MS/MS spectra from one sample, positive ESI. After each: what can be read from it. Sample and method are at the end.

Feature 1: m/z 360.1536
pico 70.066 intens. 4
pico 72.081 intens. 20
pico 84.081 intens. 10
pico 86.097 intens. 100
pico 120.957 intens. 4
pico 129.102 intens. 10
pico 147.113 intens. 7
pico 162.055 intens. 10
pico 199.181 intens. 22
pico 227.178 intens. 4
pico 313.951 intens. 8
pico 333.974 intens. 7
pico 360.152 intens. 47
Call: Low-mass fragments fit 147.113 C6H15N2O2+, 86.097 C5H12N+, 84.081 C5H10N+, 72.081 C4H10N+. Formula: undetermined. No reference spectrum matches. Observed at 1.4 min.

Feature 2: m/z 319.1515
pico 53.930 intens. 4
pico 69.033 intens. 5 (C4H5O+)
pico 70.065 intens. 18 (C4H8N+)
pico 72.081 intens. 29 (C4H10N+)
pico 84.081 intens. 6 (C5H10N+)
pico 86.097 intens. 19 (C5H12N+)
pico 122.000 intens. 4 (C4N3O2+)
pico 128.082 intens. 5 (C5H10N3O+)
pico 146.060 intens. 20 (C9H8NO+)
pico 185.092 intens. 6 (C8H13N2O3+)
pico 188.071 intens. 7 (C11H10NO2+)
pico 231.077 intens. 9 (C12H11N2O3+ (C2H8N4 lost))
pico 233.140 intens. 7 (C12H17N4O+ (C2H2N2O2 lost))
pico 250.988 intens. 18
pico 259.120 intens. 11 (C13H15N4O2+ (CH4N2O lost))
pico 277.130 intens. 100 (C13H17N4O3+ (CH2N2 lost))
pico 278.982 intens. 6
pico 302.124 intens. 71 (C14H16N5O3+ (NH3 lost))
pico 319.152 intens. 67 (precursor)
Call: Best ion formula, uncertain: C14H19N6O3+. A better scan would help confirm this. Estimated probability 0.75. Observed at 1.5 min.

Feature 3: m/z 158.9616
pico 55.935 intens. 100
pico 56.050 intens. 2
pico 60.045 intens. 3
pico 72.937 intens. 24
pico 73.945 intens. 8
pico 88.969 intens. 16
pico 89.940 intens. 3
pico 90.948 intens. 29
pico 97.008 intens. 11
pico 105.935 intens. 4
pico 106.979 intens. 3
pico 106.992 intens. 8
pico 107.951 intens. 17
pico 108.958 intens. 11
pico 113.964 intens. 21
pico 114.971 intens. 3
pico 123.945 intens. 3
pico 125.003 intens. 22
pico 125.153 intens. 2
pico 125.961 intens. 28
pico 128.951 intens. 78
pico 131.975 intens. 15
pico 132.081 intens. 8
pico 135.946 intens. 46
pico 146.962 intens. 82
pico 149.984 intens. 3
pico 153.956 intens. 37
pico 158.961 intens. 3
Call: Reads as inorganic or metal-containing ion. Estimated probability 0.80. Observed at 1.5 min.

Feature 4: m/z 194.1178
pico 58.066 intens. 20 (C3H8N+)
pico 107.049 intens. 2
pico 135.044 intens. 61 (C8H7O2+ (C3H9N lost))
pico 136.047 intens. 2
pico 170.914 intens. 6
pico 188.925 intens. 23
pico 194.118 intens. 100 (precursor)
Call: Tentatively (4-carboxyphenyl)methyl-trimethylazanium, C[N+](C)(C)Cc1ccc(C(=O)O)cc1 or a related isomer (C11H16NO2, [M]+). Estimated probability 0.52. Observed at 1.6 min.
Possible structures for C11H16NO2 [M]+ (probability): 43% (4-carboxyphenyl)methyl-trimethylazanium, C[N+](C)(C)Cc1ccc(C(=O)O)cc1; 3% (3-carboxyphenyl)methyl-trimethylazanium, C[N+](C)(C)Cc1cccc(C(=O)O)c1; 54% none of these

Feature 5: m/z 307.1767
pico 66.880 intens. 2
pico 70.066 intens. 100 (C4H8N+)
pico 72.081 intens. 3
pico 84.044 intens. 3
pico 84.081 intens. 4
pico 86.097 intens. 9 (C5H12N+)
pico 110.071 intens. 3
pico 112.087 intens. 53 (C5H10N3+)
pico 139.128 intens. 2
pico 157.076 intens. 4 (C10H9N2+)
pico 158.061 intens. 3
pico 210.897 intens. 2
pico 235.238 intens. 3
pico 244.243 intens. 3
pico 248.970 intens. 3
pico 307.176 intens. 24 (precursor)
Call: [M+H]+ of C15H22N4O3; probably Feruloyl agmatine, COc1cc(C=CC(=O)NCCCCNC(=N)N)ccc1O or a near isomer. A better scan would help confirm this. Estimated probability 0.72. Observed at 1.8 min.
Possible structures for C15H22N4O3 [M+H]+ (probability): 30% Feruloyl agmatine, COc1cc(C=CC(=O)NCCCCNC(=N)N)ccc1O; 70% none of these

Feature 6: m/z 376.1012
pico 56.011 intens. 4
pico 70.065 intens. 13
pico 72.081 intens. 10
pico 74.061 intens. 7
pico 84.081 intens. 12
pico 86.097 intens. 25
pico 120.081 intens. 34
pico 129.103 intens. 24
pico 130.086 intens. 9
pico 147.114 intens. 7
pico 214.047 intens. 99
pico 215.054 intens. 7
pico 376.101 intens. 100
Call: Low-mass fragments fit 129.103 C6H13N2O+, 120.081 C8H10N+, 86.097 C5H12N+, 84.081 C5H10N+, 74.061 C3H8NO+, 72.081 C4H10N+, 70.065 C4H8N+. Candidate ion formulas, none certain: C12H19N5O7P+, score 0.49. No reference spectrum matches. Observed at 1.8 min.

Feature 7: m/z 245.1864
pico 70.065 intens. 13 (C4H8N+)
pico 84.081 intens. 3
pico 86.097 intens. 100 (C5H12N+)
pico 129.102 intens. 3
pico 132.102 intens. 8 (C6H14NO2+)
pico 178.788 intens. 2
pico 220.029 intens. 2
pico 238.039 intens. 10
Call: Tentatively H-Leu-Ile-OH, CCC(C)C(NC(=O)C(N)CC(C)C)C(=O)O or a related isomer (C12H24N2O3, [M+H]+). Likely class: Carboxylic acids and derivatives. Estimated probability 0.56. Observed at 1.8 min.

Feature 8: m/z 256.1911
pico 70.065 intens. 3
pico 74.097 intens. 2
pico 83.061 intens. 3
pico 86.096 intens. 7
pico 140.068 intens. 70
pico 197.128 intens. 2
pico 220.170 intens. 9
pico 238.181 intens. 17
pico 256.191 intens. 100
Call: Best ion formula, uncertain: C14H26NO3+. Observed at 1.8 min.

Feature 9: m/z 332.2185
pico 70.066 intens. 23 (C4H8N+)
pico 72.081 intens. 30 (C4H10N+)
pico 74.060 intens. 5 (C3H8NO+)
pico 84.044 intens. 5 (C4H6NO+)
pico 84.081 intens. 22 (C5H10N+)
pico 86.097 intens. 44 (C5H12N+)
pico 101.071 intens. 9 (C4H9N2O+)
pico 110.072 intens. 5 (C5H8N3+)
pico 120.081 intens. 10 (C8H10N+)
pico 128.107 intens. 6 (C7H14NO+)
pico 129.102 intens. 23 (C6H13N2O+)
pico 130.086 intens. 7 (C6H12NO2+)
pico 147.113 intens. 10 (C6H15N2O2+)
pico 157.134 intens. 4 (C8H17N2O+)
pico 173.129 intens. 100 (C8H17N2O2+)
pico 187.145 intens. 8 (C9H19N2O2+)
pico 201.123 intens. 25 (C9H17N2O3+)
pico 310.901 intens. 4
Call: C15H30N3O5+; most likely C15H29N3O5 as [M+H]+. No structure assigned. Estimated probability 0.95. Observed at 1.8 min.
Possible structures for C15H29N3O5 [M+H]+ (probability): 20% Thr-Val-Leu, CC(C)CC(NC(=O)C(NC(=O)C(N)C(C)O)C(C)C)C(=O)O; 14% Thr-Val-Ile, CCC(C)C(NC(=O)C(NC(=O)C(N)C(C)O)C(C)C)C(=O)O; 66% none of these

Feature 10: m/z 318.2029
pico 60.045 intens. 9 (C2H6NO+)
pico 70.066 intens. 24 (C4H8N+)
pico 72.081 intens. 32 (C4H10N+)
pico 84.045 intens. 11 (C4H6NO+)
pico 84.081 intens. 32 (C5H10N+)
pico 86.096 intens. 42 (C5H12N+)
pico 102.091 intens. 10 (C5H12NO+)
pico 110.071 intens. 9 (C5H8N3+)
pico 111.856 intens. 6
pico 114.092 intens. 6 (C6H12NO+)
pico 114.877 intens. 6
pico 129.102 intens. 27 (C6H13N2O+)
pico 130.086 intens. 9 (C6H12NO2+)
pico 136.075 intens. 6 (C8H10NO+)
pico 146.060 intens. 50 (C9H8NO+)
pico 147.113 intens. 9 (C6H15N2O2+)
pico 159.113 intens. 100 (C7H15N2O2+)
pico 173.129 intens. 39 (C8H17N2O2+)
pico 187.108 intens. 12 (C8H15N2O3+)
pico 201.123 intens. 7
Call: Tentatively Ser-Val-Leu, CC(C)CC(NC(=O)C(NC(=O)C(N)CO)C(C)C)C(=O)O or a related isomer (C14H27N3O5, [M+H]+). Likely class: Carboxylic acids and derivatives. Estimated probability 0.51. Observed at 1.9 min.
Possible structures for C14H27N3O5 [M+H]+ (probability): 20% Ser-Val-Ile, CCC(C)C(NC(=O)C(NC(=O)C(N)CO)C(C)C)C(=O)O; 15% Ser-Val-Leu, CC(C)CC(NC(=O)C(NC(=O)C(N)CO)C(C)C)C(=O)O; 7% Ser-Leu-Val, CC(C)CC(NC(=O)C(N)CO)C(=O)NC(C(=O)O)C(C)C; 58% none of these

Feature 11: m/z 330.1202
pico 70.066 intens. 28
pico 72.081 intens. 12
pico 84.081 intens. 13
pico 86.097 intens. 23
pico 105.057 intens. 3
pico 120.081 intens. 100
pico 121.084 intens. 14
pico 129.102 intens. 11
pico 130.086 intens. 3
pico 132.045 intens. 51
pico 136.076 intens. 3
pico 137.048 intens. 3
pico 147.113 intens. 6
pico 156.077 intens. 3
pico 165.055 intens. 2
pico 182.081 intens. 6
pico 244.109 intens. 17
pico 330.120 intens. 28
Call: Candidate ion formulas, none certain: C15H16N5O4+, score 0.53. If right, neutral C15H15N5O4, [M+H]+. Under C15H16N5O4+: fragments: 244.109 C13H14N3O2+, 182.081 C9H12NO3+, 132.045 C8H6NO+, 120.081 C8H10N+, 84.081 C5H10N+, 72.081 C4H10N+, 70.066 C4H8N+. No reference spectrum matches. Observed at 1.9 min.

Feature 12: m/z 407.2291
pico 70.065 intens. 40 (C4H8N+)
pico 72.081 intens. 9 (C4H10N+)
pico 84.045 intens. 10 (C4H6NO+)
pico 84.081 intens. 7 (C5H10N+)
pico 86.097 intens. 92 (C5H12N+)
pico 101.071 intens. 8 (C4H9N2O+)
pico 110.072 intens. 6 (C5H8N3+)
pico 120.081 intens. 87 (C8H10N+)
pico 121.003 intens. 5
pico 129.103 intens. 8 (C6H13N2O+)
pico 130.050 intens. 46 (C5H8NO3+)
pico 147.077 intens. 100 (C5H11N2O3+)
pico 190.098 intens. 5 (C10H12N3O+)
pico 233.165 intens. 29 (C14H21N2O+)
pico 260.162 intens. 8 (C11H22N3O4+)
pico 261.162 intens. 7
pico 276.803 intens. 5
pico 353.817 intens. 6
Call: Tentatively Leu-Phe-Gln, CC(C)CC(N)C(=O)NC(Cc1ccccc1)C(=O)NC(CCC(N)=O)C(=O)O or a related isomer (C20H30N4O5, [M+H]+). Likely class: Polypeptides. Estimated probability 0.53. Observed at 1.9 min.
Possible structures for C20H30N4O5 [M+H]+ (probability): 21% Leu-Phe-Gln, CC(C)CC(N)C(=O)NC(Cc1ccccc1)C(=O)NC(CCC(N)=O)C(=O)O; 18% Ile-Phe-Gln, CCC(C)C(N)C(=O)NC(Cc1ccccc1)C(=O)NC(CCC(N)=O)C(=O)O; 61% none of these

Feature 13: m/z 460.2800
pico 56.050 intens. 5 (C3H6N+)
pico 70.065 intens. 32 (C4H8N+)
pico 72.081 intens. 45 (C4H10N+)
pico 74.060 intens. 10 (C3H8NO+)
pico 84.045 intens. 6 (C4H6NO+)
pico 84.081 intens. 22 (C5H10N+)
pico 86.097 intens. 100 (C5H12N+)
pico 90.084 intens. 5
pico 91.932 intens. 5
pico 102.067 intens. 5
pico 110.009 intens. 5
pico 120.081 intens. 23 (C8H10N+)
pico 129.102 intens. 19
pico 136.076 intens. 8 (C8H10NO+)
pico 137.903 intens. 5
pico 143.118 intens. 9
pico 147.077 intens. 7
pico 147.113 intens. 5
pico 157.010 intens. 5
pico 159.113 intens. 9
pico 173.129 intens. 7
pico 178.170 intens. 5
pico 185.165 intens. 6
pico 187.144 intens. 8
pico 197.128 intens. 5
pico 201.123 intens. 6
pico 230.114 intens. 7 (C7H21NO5P+)
pico 382.183 intens. 5
Call: Best ion formula, uncertain: C23H43NO6P+. This spectrum alone may not be enough to confirm it. Estimated probability 0.58. Observed at 2.0 min.

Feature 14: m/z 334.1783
pico 56.050 intens. 5 (C3H6N+)
pico 70.065 intens. 98 (C4H8N+)
pico 72.081 intens. 19 (C4H10N+)
pico 84.045 intens. 14 (C4H6NO+)
pico 84.081 intens. 25 (C5H10N+)
pico 86.097 intens. 100 (C5H12N+)
pico 87.100 intens. 4
pico 104.053 intens. 4
pico 110.071 intens. 13 (C5H8N3+)
pico 120.081 intens. 8 (C8H10N+)
pico 129.102 intens. 22 (C6H13N2O+)
pico 130.050 intens. 4
pico 130.087 intens. 7 (C6H12NO2+)
pico 131.950 intens. 3
pico 133.032 intens. 5
pico 136.076 intens. 12 (C8H10NO+)
pico 141.102 intens. 21 (C7H13N2O+)
pico 146.060 intens. 6 (C9H8NO+)
pico 150.058 intens. 22
pico 157.134 intens. 30 (C8H17N2O+)
pico 159.092 intens. 5 (C10H11N2+)
pico 169.098 intens. 14 (C8H13N2O2+)
pico 185.129 intens. 17 (C9H17N2O2+)
pico 185.823 intens. 3
pico 188.071 intens. 29 (C11H10NO2+)
pico 221.096 intens. 5 (C16H13O+)
pico 263.140 intens. 39 (C14H19N2O3+ (C3H5NO lost))
pico 308.065 intens. 4
Call: C17H24N3O4+; most likely C17H23N3O4 as [M+H]+. No structure assigned. Estimated probability 0.70. Observed at 2.1 min.

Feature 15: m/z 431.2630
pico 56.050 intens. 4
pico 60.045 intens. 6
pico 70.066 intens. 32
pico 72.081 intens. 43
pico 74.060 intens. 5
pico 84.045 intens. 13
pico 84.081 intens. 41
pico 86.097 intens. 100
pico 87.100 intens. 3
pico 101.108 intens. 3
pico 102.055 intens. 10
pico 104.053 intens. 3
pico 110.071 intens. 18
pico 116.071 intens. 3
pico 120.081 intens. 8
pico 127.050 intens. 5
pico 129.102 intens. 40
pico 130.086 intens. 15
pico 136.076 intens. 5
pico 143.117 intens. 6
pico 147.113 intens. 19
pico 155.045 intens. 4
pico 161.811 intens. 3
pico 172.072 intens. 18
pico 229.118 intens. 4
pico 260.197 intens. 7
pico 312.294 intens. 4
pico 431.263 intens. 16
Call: Low-mass fragments fit 147.113 C6H15N2O2+, 136.076 C8H10NO+, 129.102 C6H13N2O+, 120.081 C8H10N+, 110.071 C5H8N3+, 102.055 C4H8NO2+, 86.097 C5H12N+, 84.081 C5H10N+, 84.045 C4H6NO+, 72.081 C4H10N+, 70.066 C4H8N+, 60.045 C2H6NO+. Formula: undetermined. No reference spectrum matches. Observed at 2.1 min.

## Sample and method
Sample origin: Mus musculus
Instrument: Q Exactive
Extract: methanol-water (1:1)
Method: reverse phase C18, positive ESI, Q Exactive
Material: stomach
Dataset: ABX 3D Mouse Plates 1-16
MassIVE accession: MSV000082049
